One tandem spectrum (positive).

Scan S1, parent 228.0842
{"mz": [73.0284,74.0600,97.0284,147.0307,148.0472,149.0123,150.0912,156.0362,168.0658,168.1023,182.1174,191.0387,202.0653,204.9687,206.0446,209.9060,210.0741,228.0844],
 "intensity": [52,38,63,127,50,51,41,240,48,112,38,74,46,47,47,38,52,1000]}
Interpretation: The ion is C8H15NNaO5+. Another ion of the same compound would help confirm this. Retention time: 6.1 min.

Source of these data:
Listed for the study as a whole: Synechococcus, environmental samples
Acquired on: Q Exactive HF
Preparation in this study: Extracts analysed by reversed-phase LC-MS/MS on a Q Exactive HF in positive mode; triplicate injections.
Method: positive mode LC-MS/MS, Q Exactive HF
Project: DOM Interlab-LCMS 2021 - Lab24
